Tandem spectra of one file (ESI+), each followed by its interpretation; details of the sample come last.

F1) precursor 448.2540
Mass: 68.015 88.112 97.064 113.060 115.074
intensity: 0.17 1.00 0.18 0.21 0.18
Small ions: 97.064 C6H9O+, 88.112 C5H14N+. Formula: undetermined. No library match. The spectrum may be mixed. It comes off at 3.1 min. Energy setting: 30.

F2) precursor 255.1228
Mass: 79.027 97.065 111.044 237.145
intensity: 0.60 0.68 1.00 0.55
The ion is C13H19O5+. A better scan would help confirm this. Estimated probability 0.91. The spectrum may be mixed. It comes off at 3.2 min. Energy setting: 30.
Fragment ions: 97.065 = C6H9O+ | 111.044 = C6H7O2+

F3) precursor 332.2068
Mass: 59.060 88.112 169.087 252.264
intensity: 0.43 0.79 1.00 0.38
Tentative composition C16H30NO6+. Another ion of the same compound would help confirm this. The spectrum may be mixed. It comes off at 3.1 min. Energy setting: 30.

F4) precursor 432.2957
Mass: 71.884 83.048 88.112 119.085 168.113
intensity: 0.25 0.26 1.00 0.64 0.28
Tentative composition C22H42NO7+. A better scan would help confirm this. Estimated probability 0.71. The spectrum may be mixed. It comes off at 3.1 min. Energy setting: 30.
Fragment ions: 88.112 = C5H14N+ | 119.085 = C9H11+

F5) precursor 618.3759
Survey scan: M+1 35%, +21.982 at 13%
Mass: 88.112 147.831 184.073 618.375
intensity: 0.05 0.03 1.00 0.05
Tentative composition C31H57NO9P+. Another ion of the same compound would help confirm this. Estimated probability 0.80. It comes off at 3.1 min. Energy setting: 30.
Fragment ions: 88.112 = C5H14N+ | 184.073 = C5H15NO4P+ | 618.375 = precursor

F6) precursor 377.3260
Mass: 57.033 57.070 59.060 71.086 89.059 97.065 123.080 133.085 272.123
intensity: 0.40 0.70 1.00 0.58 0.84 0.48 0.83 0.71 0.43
Likely formula C21H44O5 ([M+H]+, ion C21H45O5+). Likely class: Organooxygen compounds. Estimated probability 0.97. The spectrum may be mixed. It comes off at 3.1 min. Energy setting: 30.
Ranked candidates for C21H44O5 [M+H]+: 2-[2-[2-(2-tridecoxyethoxy)ethoxy]ethoxy]ethanol, CCCCCCCCCCCCCOCCOCCOCCOCCO 44% | not listed 56%
Fragment ions: 57.033 = C3H5O+ | 57.070 = C4H9+ | 71.086 = C5H11+ | 97.065 = C6H9O+ | 123.080 = C8H11O+

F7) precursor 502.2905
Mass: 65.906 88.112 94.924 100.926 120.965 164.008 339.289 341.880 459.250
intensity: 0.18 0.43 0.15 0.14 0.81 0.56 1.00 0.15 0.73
Likely formula C23H46NO7P ([M+Na]+, ion C23H46NNaO7P+). The spectrum may be mixed. It comes off at 3.1 min. Energy setting: 30.

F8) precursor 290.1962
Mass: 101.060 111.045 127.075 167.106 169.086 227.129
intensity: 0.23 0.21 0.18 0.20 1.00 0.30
Tentative composition C14H28NO5+. A better scan would help confirm this. Some main peaks are unassigned, so the spectrum may be mixed. The spectrum may be mixed. It comes off at 3.1 min. Energy setting: 30.

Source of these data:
Organism or sample type: Caenorhabditis elegans
Instrument: Thermo Orbitrap ID-X Tribrid
Study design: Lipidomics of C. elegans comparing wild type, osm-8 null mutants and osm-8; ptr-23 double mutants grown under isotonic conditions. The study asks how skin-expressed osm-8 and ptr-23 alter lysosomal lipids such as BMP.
Sample: time: day 1 adult; genotype: osm-8(dr170) mutant; material: whole worms (day 1 adults); method: positive mode lipidomics, C18; medium: NGM plates with OP50, 51 mM NaCl
Dataset: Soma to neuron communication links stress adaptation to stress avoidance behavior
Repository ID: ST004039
